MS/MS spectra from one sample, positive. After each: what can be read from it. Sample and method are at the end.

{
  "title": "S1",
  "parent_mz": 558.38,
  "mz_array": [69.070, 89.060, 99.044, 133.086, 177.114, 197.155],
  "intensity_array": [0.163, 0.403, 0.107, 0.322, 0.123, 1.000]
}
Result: Small ions: 133.086 C6H13O3+, 99.044 C5H7O2+, 89.060 C4H9O2+, 69.070 C5H9+. Often a marker: 133.086 (polyethylene glycol unit), 89.060 (polyethylene glycol unit); isomers are possible. No formula scored well. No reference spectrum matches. Observed at 3.6 min.

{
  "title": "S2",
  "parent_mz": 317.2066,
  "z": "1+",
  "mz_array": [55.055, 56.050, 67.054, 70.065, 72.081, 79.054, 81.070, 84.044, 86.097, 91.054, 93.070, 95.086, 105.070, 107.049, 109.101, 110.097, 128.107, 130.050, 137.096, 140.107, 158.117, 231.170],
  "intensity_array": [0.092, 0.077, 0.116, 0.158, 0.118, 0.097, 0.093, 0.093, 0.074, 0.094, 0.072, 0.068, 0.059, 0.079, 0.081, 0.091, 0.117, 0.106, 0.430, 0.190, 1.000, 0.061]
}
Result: Small ions: 140.107 C8H14NO+, 137.096 C9H13O+, 130.050 C5H8NO3+, 128.107 C7H14NO+, 110.097 C7H12N+, 109.101 C8H13+, 107.049 C7H7O+, 105.070 C8H9+, 95.086 C7H11+, 93.070 C7H9+, 91.054 C7H7+, 86.097 C5H12N+, 84.044 C4H6NO+, 81.070 C6H9+, 79.054 C6H7+, 72.081 C4H10N+, 70.065 C4H8N+, 67.054 C5H7+, 56.050 C3H6N+, 55.055 C4H7+. Often a marker: 70.065 (proline immonium); isomers are possible. No formula scored well. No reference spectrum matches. Observed at 4.1 min.

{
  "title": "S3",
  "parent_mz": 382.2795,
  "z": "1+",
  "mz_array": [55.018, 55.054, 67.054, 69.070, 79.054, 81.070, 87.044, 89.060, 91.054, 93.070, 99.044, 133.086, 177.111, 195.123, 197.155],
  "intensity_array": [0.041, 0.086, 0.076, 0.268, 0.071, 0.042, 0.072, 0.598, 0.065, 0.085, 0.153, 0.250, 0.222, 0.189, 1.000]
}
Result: Small ions: 133.086 C6H13O3+, 99.044 C5H7O2+, 93.070 C7H9+, 91.054 C7H7+, 89.060 C4H9O2+, 87.044 C4H7O2+, 79.054 C6H7+, 69.070 C5H9+, 67.054 C5H7+, 55.054 C4H7+. Often a marker: 133.086 (polyethylene glycol unit), 89.060 (polyethylene glycol unit); isomers are possible. No formula scored well. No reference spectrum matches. Observed at 3.7 min.

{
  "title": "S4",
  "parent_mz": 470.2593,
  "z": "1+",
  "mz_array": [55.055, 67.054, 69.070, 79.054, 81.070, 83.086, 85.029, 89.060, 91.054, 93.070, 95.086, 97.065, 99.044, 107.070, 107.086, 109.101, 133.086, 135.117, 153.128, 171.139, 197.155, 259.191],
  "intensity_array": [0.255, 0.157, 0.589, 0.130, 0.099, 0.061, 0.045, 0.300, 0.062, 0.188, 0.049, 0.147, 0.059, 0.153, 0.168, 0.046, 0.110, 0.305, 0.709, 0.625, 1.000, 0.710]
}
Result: Small ions: 153.128 C10H17O+, 135.117 C10H15+, 133.086 C6H13O3+, 107.086 C8H11+, 107.070 C4H11O3+, 99.044 C5H7O2+, 97.065 C6H9O+, 93.070 C7H9+, 91.054 C7H7+, 89.060 C4H9O2+, 83.086 C6H11+, 81.070 C6H9+, 79.054 C6H7+, 69.070 C5H9+, 67.054 C5H7+, 55.055 C4H7+. Often a marker: 89.060 (polyethylene glycol unit); isomers are possible. No formula scored well. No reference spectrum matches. Observed at 4.1 min.

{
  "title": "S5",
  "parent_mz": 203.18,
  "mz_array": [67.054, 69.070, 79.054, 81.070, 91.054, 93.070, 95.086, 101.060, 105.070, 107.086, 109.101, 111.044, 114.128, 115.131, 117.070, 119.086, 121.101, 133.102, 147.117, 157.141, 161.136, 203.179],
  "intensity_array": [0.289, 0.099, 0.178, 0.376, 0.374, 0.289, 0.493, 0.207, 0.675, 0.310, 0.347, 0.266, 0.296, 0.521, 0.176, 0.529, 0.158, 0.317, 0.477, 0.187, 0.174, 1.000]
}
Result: Small ions: 147.117 C11H15+, 121.101 C9H13+, 119.086 C9H11+, 117.070 C9H9+, 109.101 C8H13+, 107.086 C8H11+, 105.070 C8H9+, 95.086 C7H11+, 93.070 C7H9+, 91.054 C7H7+, 81.070 C6H9+, 79.054 C6H7+, 69.070 C5H9+, 67.054 C5H7+. Often a marker: 91.054 (benzyl or tropylium); isomers are possible. No formula scored well. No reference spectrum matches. Observed at 4.0 min.

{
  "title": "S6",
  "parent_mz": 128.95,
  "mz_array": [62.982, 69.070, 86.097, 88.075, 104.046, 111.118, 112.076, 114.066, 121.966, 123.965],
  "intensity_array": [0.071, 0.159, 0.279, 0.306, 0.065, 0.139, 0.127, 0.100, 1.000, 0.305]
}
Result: No formula scored well. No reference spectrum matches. Observed at 0.7 min.

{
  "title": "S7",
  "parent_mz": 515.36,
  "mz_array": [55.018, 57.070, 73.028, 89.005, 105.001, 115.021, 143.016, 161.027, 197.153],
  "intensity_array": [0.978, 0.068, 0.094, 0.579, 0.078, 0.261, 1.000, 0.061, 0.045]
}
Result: Small ions: 73.028 C3H5O2+, 57.070 C4H9+, 55.018 C3H3O+. No formula scored well. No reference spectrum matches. Observed at 3.6 min.

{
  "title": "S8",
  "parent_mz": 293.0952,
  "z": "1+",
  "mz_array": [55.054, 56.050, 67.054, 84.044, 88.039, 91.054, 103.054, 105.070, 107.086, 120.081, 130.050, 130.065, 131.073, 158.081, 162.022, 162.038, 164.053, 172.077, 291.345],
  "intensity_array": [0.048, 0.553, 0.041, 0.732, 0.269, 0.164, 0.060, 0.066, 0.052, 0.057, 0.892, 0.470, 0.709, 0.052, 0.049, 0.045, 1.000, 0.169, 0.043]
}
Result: Small ions: 130.065 C9H8N+, 130.050 C5H8NO3+, 107.086 C8H11+, 105.070 C8H9+, 91.054 C7H7+, 88.039 C3H6NO2+, 84.044 C4H6NO+, 56.050 C3H6N+. Often a marker: 130.065 (indole methylene), 91.054 (benzyl or tropylium), 84.044 (glutamate or glutamine fragment); isomers are possible. No formula scored well. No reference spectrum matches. Observed at 4.2 min.

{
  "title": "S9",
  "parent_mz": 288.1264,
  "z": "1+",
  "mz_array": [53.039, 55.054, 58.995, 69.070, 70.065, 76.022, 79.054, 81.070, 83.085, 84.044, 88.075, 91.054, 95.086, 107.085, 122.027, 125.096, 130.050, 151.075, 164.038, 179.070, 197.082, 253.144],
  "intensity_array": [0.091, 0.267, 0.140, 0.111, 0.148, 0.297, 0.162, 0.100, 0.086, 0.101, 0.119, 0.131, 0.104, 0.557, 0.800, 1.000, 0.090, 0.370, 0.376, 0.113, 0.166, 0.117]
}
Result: Small ions: 130.050 C5H8NO3+, 125.096 C8H13O+, 107.085 C8H11+, 95.086 C7H11+, 91.054 C7H7+, 88.075 C4H10NO+, 84.044 C4H6NO+, 83.085 C6H11+, 81.070 C6H9+, 79.054 C6H7+, 70.065 C4H8N+, 69.070 C5H9+, 55.054 C4H7+, 53.039 C4H5+. No formula scored well. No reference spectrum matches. Observed at 4.0 min.

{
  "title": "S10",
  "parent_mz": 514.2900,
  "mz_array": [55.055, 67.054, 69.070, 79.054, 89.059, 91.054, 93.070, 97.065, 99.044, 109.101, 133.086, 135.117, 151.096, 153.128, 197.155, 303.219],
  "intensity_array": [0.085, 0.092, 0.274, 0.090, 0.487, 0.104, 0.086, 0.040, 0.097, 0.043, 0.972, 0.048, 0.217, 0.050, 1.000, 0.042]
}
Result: Small ions: 153.128 C10H17O+, 133.086 C6H13O3+, 99.044 C5H7O2+, 93.070 C7H9+, 91.054 C7H7+, 89.059 C4H9O2+, 79.054 C6H7+, 69.070 C5H9+, 67.054 C5H7+, 55.055 C4H7+. Often a marker: 133.086 (polyethylene glycol unit), 89.059 (polyethylene glycol unit); isomers are possible. No formula scored well. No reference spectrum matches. Observed at 3.9 min.

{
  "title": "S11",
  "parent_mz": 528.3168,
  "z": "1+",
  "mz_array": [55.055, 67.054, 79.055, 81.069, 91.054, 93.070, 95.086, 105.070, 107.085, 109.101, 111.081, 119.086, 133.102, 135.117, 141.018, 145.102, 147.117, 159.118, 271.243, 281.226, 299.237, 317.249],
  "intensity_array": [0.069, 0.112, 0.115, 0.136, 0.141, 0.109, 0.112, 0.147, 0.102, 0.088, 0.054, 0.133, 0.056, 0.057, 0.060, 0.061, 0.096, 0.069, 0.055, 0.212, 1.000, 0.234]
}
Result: Small ions: 135.117 C10H15+, 119.086 C9H11+, 111.081 C7H11O+, 109.101 C8H13+, 107.085 C8H11+, 105.070 C8H9+, 95.086 C7H11+, 93.070 C7H9+, 91.054 C7H7+, 81.069 C6H9+, 79.055 C6H7+, 67.054 C5H7+, 55.055 C4H7+. No formula scored well. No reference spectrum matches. Observed at 4.1 min.

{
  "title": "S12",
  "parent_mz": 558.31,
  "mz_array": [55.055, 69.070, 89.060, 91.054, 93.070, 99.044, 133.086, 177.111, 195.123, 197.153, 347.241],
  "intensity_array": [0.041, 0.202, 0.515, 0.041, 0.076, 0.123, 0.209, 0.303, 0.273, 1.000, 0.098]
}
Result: Small ions: 133.086 C6H13O3+, 99.044 C5H7O2+, 93.070 C7H9+, 89.060 C4H9O2+, 69.070 C5H9+. Often a marker: 133.086 (polyethylene glycol unit), 89.060 (polyethylene glycol unit); isomers are possible. No formula scored well. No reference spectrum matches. Observed at 3.9 min.

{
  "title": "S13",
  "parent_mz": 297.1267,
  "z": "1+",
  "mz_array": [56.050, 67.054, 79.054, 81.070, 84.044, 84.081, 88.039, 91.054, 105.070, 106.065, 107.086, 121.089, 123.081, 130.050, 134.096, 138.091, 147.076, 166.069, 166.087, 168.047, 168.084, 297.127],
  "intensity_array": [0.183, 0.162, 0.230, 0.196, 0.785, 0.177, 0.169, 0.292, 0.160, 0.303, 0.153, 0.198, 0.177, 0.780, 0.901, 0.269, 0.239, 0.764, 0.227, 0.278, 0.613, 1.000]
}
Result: Small ions: 147.076 C5H11N2O3+, 138.091 C8H12NO+, 134.096 C9H12N+, 130.050 C5H8NO3+, 123.081 C8H11O+, 107.086 C8H11+, 106.065 C7H8N+, 105.070 C8H9+, 91.054 C7H7+, 88.039 C3H6NO2+, 84.081 C5H10N+, 84.044 C4H6NO+, 81.070 C6H9+, 79.054 C6H7+, 67.054 C5H7+, 56.050 C3H6N+. Often a marker: 91.054 (benzyl or tropylium), 84.081 (lysine or pipecolate immonium), 84.044 (glutamate or glutamine fragment); isomers are possible. No formula scored well. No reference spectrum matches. Observed at 4.2 min.

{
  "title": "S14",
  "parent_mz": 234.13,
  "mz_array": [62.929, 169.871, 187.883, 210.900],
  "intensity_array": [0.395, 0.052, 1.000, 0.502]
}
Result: Reads as inorganic or metal-containing ion. Observed at 0.3 min.

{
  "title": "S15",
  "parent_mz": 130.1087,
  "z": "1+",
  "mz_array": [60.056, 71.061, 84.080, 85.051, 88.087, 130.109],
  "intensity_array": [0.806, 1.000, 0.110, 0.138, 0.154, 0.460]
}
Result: Small ions: 88.087 C3H10N3+, 71.061 C3H7N2+. No formula scored well. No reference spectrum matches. Observed at 0.6 min.

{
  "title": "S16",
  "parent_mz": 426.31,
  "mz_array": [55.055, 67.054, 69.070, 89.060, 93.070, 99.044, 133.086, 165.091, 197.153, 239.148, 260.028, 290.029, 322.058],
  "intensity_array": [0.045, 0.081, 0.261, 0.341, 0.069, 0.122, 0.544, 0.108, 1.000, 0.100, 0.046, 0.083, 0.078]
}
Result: Small ions: 133.086 C6H13O3+, 99.044 C5H7O2+, 93.070 C7H9+, 89.060 C4H9O2+, 69.070 C5H9+, 67.054 C5H7+. Often a marker: 133.086 (polyethylene glycol unit), 89.060 (polyethylene glycol unit); isomers are possible. No formula scored well. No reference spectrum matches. Observed at 3.6 min.

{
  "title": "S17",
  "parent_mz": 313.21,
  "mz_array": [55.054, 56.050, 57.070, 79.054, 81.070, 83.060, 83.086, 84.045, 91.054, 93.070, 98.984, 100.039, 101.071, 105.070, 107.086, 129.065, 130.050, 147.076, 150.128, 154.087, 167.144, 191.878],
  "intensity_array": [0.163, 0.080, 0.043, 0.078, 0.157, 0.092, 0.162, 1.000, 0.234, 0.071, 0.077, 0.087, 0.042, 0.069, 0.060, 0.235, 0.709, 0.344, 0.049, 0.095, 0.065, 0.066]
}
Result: Small ions: 147.076 C5H11N2O3+, 129.065 C5H9N2O2+, 107.086 C8H11+, 105.070 C8H9+, 100.039 C4H6NO2+, 93.070 C7H9+, 91.054 C7H7+, 84.045 C4H6NO+, 83.086 C6H11+, 83.060 C4H7N2+, 81.070 C6H9+, 79.054 C6H7+, 56.050 C3H6N+, 55.054 C4H7+. Often a marker: 91.054 (benzyl or tropylium), 84.045 (glutamate or glutamine fragment); isomers are possible. No formula scored well. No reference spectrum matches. Observed at 3.8 min.

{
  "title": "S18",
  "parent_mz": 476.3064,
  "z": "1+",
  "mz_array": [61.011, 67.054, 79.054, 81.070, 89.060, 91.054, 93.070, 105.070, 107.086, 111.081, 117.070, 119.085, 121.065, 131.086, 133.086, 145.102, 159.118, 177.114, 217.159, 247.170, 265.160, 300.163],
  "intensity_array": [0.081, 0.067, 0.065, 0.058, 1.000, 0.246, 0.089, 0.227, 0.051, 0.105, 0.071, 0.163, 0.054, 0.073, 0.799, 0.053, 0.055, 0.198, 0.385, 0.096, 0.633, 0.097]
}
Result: Small ions: 133.086 C6H13O3+, 131.086 C10H11+, 121.065 C8H9O+, 119.085 C9H11+, 117.070 C9H9+, 111.081 C7H11O+, 107.086 C8H11+, 105.070 C8H9+, 93.070 C7H9+, 91.054 C7H7+, 89.060 C4H9O2+, 81.070 C6H9+, 79.054 C6H7+, 67.054 C5H7+. Often a marker: 133.086 (polyethylene glycol unit), 91.054 (benzyl or tropylium), 89.060 (polyethylene glycol unit); isomers are possible. No formula scored well. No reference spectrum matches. Observed at 4.3 min.

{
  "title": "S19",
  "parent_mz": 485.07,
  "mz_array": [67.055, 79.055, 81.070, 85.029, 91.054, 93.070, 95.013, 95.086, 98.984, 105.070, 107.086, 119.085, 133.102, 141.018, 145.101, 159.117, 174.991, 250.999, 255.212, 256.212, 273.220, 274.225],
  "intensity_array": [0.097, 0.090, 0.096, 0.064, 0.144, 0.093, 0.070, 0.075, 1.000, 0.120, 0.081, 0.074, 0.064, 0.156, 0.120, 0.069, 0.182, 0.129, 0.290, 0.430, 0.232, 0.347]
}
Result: Small ions: 145.101 C11H13+, 119.085 C9H11+, 107.086 C8H11+, 105.070 C8H9+, 95.086 C7H11+, 95.013 C5H3O2+, 93.070 C7H9+, 91.054 C7H7+, 85.029 C4H5O2+, 81.070 C6H9+, 79.055 C6H7+, 67.055 C5H7+. No formula scored well. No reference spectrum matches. Observed at 4.1 min.

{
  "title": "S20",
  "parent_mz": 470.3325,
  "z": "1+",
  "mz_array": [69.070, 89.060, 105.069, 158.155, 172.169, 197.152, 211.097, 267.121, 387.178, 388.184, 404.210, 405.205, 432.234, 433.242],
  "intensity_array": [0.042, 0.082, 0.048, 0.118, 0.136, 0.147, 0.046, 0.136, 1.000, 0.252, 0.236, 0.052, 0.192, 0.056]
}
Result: Small ions: 172.169 C10H22NO+, 89.060 C4H9O2+. No formula scored well. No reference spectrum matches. Observed at 3.9 min.

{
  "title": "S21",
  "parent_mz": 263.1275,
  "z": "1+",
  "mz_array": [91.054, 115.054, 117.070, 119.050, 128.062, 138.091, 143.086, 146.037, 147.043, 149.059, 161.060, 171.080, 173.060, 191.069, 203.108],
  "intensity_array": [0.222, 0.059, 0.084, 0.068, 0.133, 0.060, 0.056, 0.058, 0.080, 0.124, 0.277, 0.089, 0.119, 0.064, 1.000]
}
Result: Small ions: 138.091 C8H12NO+, 117.070 C9H9+, 115.054 C9H7+, 91.054 C7H7+. Often a marker: 91.054 (benzyl or tropylium); isomers are possible. No formula scored well. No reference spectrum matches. Observed at 4.2 min.

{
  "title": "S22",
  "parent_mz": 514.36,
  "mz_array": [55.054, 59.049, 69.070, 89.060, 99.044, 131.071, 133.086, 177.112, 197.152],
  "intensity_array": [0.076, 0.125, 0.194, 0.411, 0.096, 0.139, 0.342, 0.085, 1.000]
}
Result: Small ions: 133.086 C6H13O3+, 131.071 C6H11O3+, 99.044 C5H7O2+, 89.060 C4H9O2+, 69.070 C5H9+, 59.049 C3H7O+, 55.054 C4H7+. Often a marker: 133.086 (polyethylene glycol unit), 89.060 (polyethylene glycol unit); isomers are possible. No formula scored well. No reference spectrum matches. Observed at 3.6 min.

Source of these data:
Source: Homo sapiens
Instrument: Q Exactive
Run details: extract: chloroform/methanol/water (1:3:1); smoking: Smoker; method: pHILIC, Q Exactive, positive mode MS/MS; material: urine; clinical group: resistant hypertension patients
Dataset: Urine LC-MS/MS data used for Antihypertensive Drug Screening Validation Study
